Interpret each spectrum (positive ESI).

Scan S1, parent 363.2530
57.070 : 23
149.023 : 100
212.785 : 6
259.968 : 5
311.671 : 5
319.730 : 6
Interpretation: Tentatively Diheptyl phthalate, CCCCCCCOC(=O)c1ccccc1C(=O)OCCCCCCC or a related isomer (C22H34O4, [M+H]+). Class: Benzene and substituted derivatives. Retention time: 2510 s.
Peaks:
- 57.070 C4H9+
- 149.023 C8H5O3+
Possible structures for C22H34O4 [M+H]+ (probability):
- 0.47 Diheptyl phthalate, CCCCCCCOC(=O)c1ccccc1C(=O)OCCCCCCC
- 0.14 Diisoheptyl phthalate, CC(C)CCCCOC(=O)c1ccccc1C(=O)OCCCCC(C)C
- 0.04 2-tetradecoxycarbonylbenzoic acid, CCCCCCCCCCCCCCOC(=O)c1ccccc1C(=O)O
- 0.03 Hexyl octyl phthalate, CCCCCCCCOC(=O)c1ccccc1C(=O)OCCCCCC
- 0.03 2-(12-methyltridecoxycarbonyl)benzoic acid, CC(C)CCCCCCCCCCCOC(=O)c1ccccc1C(=O)O
- 0.29 something else

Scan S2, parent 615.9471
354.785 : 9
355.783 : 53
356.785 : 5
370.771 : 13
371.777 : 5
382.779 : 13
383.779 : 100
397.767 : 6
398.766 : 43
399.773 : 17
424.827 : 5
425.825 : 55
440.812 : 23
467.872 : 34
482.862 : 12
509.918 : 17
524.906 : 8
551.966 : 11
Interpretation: Likely inorganic or metal-containing ion. Retention time: 2509 s.

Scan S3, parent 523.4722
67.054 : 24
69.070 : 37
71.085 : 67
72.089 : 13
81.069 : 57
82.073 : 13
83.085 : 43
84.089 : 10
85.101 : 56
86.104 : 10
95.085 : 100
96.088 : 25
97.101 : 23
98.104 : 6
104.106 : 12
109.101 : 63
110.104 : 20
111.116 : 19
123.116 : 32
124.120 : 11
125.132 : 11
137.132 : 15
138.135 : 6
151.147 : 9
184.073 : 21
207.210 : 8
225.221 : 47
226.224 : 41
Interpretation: Tentative composition C33H63O4+. Retention time: 2513 s.
Peaks:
- 67.054 C5H7+
- 69.070 C5H9+
- 71.085 C5H11+
- 81.069 C6H9+
- 83.085 C6H11+
- 85.101 C6H13+
- 95.085 C7H11+
- 97.101 C7H13+
- 109.101 C8H13+
- 111.116 C8H15+
- 123.116 C9H15+
- 125.132 C9H17+
- 137.132 C10H17+
- 151.147 C11H19+
- 207.210 C15H27+
- 225.221 C15H29O+

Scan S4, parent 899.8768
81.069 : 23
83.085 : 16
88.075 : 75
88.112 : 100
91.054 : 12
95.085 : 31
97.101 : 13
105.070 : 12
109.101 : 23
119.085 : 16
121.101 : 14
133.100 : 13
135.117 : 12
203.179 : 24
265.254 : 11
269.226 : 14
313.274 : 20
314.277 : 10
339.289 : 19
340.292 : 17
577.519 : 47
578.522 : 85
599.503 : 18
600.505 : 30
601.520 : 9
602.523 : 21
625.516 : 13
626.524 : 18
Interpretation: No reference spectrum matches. No confident formula. Low-mass fragments fit 135.117 C10H15+, 133.100 C10H13+, 121.101 C9H13+, 119.085 C9H11+, 109.101 C8H13+, 105.070 C8H9+, 97.101 C7H13+, 95.085 C7H11+, 91.054 C7H7+, 88.112 C5H14N+, 88.075 C4H10NO+, 83.085 C6H11+, 81.069 C6H9+. Retention time: 2512 s.

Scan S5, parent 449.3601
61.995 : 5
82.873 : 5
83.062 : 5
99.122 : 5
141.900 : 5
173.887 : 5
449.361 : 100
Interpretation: Composition C26H50NaO4+; not identified further. Another ion of the same compound would help confirm this. Retention time: 2520 s.

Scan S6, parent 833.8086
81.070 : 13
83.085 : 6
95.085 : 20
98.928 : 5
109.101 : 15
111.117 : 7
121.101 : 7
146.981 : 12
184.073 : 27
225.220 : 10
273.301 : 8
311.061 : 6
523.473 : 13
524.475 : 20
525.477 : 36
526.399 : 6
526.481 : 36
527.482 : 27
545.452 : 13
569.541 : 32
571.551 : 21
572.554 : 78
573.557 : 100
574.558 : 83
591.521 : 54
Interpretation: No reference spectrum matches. No confident formula. Low-mass fragments fit 121.101 C9H13+, 111.117 C8H15+, 109.101 C8H13+, 95.085 C7H11+, 83.085 C6H11+, 81.070 C6H9+. Retention time: 2513 s.

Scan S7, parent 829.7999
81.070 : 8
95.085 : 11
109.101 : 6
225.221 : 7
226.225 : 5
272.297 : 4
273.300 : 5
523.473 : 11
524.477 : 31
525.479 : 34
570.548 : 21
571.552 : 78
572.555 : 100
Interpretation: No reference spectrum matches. No confident formula. Low-mass fragments fit 109.101 C8H13+, 95.085 C7H11+, 81.070 C6H9+. Retention time: 2508 s.

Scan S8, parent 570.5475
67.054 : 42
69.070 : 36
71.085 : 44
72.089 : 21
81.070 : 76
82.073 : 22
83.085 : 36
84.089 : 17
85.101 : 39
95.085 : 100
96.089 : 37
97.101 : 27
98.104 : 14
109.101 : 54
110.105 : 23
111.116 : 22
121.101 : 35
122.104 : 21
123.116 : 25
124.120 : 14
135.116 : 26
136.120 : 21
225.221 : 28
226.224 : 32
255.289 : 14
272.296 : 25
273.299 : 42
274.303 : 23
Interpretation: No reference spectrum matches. Tentative formulas, best first: C35H72NO4+ (73% of fragment height). Low-mass fragments fit 135.116 C10H15+, 123.116 C9H15+, 121.101 C9H13+, 111.116 C8H15+, 109.101 C8H13+, 97.101 C7H13+, 95.085 C7H11+, 85.101 C6H13+, 83.085 C6H11+, 81.070 C6H9+, 71.085 C5H11+, 69.070 C5H9+, 67.054 C5H7+. Retention time: 2513 s.

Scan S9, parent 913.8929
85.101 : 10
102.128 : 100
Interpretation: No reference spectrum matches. No confident formula. Low-mass fragments fit 102.128 C6H16N+, 85.101 C6H13+. Retention time: 2511 s.

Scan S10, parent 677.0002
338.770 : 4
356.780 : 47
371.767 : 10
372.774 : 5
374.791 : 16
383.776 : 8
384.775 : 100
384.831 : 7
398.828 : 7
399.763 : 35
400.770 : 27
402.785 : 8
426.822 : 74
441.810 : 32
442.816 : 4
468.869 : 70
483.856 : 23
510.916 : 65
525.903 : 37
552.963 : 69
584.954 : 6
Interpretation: Likely inorganic or metal-containing ion. Retention time: 2502 s.

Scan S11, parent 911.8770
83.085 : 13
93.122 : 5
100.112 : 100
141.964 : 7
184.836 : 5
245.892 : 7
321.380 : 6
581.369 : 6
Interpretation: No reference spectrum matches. No confident formula. Low-mass fragments fit 100.112 C6H14N+, 83.085 C6H11+. Retention time: 2513 s.

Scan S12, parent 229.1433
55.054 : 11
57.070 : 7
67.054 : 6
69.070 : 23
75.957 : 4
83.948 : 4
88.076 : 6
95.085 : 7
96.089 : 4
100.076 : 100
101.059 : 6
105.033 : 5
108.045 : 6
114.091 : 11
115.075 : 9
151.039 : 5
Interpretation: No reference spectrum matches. No confident formula. Low-mass fragments fit 115.075 C6H11O2+, 101.059 C5H9O2+, 95.085 C7H11+, 69.070 C5H9+, 67.054 C5H7+, 57.070 C4H9+, 55.054 C4H7+. Retention time: 2506 s.

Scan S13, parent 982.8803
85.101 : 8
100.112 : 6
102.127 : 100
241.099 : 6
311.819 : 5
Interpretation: Tentative composition C63H116NO6+. Class: Glycerolipids. Retention time: 2506 s.
Peaks:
- 85.101 C6H13+

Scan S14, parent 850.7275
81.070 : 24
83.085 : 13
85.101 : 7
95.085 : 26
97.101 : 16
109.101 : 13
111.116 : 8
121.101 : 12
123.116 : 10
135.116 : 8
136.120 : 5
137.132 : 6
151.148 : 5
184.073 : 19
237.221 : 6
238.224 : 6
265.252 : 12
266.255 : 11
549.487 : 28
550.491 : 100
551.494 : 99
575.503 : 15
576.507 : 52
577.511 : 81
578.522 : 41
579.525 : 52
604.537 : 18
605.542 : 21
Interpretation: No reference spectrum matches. No confident formula. Low-mass fragments fit 151.148 C11H19+, 137.132 C10H17+, 135.116 C10H15+, 123.116 C9H15+, 121.101 C9H13+, 111.116 C8H15+, 109.101 C8H13+, 97.101 C7H13+, 95.085 C7H11+, 85.101 C6H13+, 83.085 C6H11+, 81.070 C6H9+. Retention time: 2512 s.

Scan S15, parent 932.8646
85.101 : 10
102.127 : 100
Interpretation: Tentative composition C59H114NO6+. Class: Glycerolipids. Retention time: 2516 s.
Peaks:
- 85.101 C6H13+

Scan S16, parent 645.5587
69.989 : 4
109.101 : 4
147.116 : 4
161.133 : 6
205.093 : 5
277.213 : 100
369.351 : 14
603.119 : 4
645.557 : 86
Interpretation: Tentatively the lipid CE 16:1 (C43H74O2, [M+Na]+). Retention time: 2516 s.
Peaks:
- 109.101 C8H13+
- 147.116 C11H15+
- 161.133 C12H17+
- 277.213 C16H30NaO2+
- 369.351 C27H45+
- 645.557 precursor

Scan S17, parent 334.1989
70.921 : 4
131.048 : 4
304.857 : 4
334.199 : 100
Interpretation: Tentative composition C17H29NNaO4+. Another ion of the same compound would help confirm this. Retention time: 2510 s.

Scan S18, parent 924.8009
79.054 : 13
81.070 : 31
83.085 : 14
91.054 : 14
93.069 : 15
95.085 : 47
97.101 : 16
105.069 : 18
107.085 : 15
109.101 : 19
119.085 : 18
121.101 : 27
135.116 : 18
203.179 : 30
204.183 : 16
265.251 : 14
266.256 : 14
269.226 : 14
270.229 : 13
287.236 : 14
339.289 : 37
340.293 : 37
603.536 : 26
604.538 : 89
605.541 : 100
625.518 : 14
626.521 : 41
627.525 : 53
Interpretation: Composition C59H106NO6+; not identified further. Class: Glycerolipids. Retention time: 2505 s.
Peaks:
- 79.054 C6H7+
- 81.070 C6H9+
- 83.085 C6H11+
- 91.054 C7H7+
- 93.069 C7H9+
- 95.085 C7H11+
- 97.101 C7H13+
- 105.069 C8H9+
- 107.085 C8H11+
- 109.101 C8H13+
- 119.085 C9H11+
- 121.101 C9H13+
- 135.116 C10H15+
- 203.179 C15H23+
- 265.251 C18H33O+
- 269.226 C20H29+
- 287.236 C20H31O+
- 339.289 C21H39O3+
- 603.536 C42H69NO+•
- 625.518 C41H69O4+

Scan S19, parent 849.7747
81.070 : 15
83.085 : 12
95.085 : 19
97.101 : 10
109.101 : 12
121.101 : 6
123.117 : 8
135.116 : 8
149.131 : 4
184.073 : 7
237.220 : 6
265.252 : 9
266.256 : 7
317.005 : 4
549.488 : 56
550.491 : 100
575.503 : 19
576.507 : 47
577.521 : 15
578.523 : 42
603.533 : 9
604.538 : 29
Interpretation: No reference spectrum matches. No confident formula. Low-mass fragments fit 135.116 C10H15+, 123.117 C9H15+, 121.101 C9H13+, 109.101 C8H13+, 97.101 C7H13+, 95.085 C7H11+, 83.085 C6H11+, 81.070 C6H9+. Retention time: 2506 s.

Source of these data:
Source: Homo sapiens
Acquired on: Orbitrap Eclipse
Material: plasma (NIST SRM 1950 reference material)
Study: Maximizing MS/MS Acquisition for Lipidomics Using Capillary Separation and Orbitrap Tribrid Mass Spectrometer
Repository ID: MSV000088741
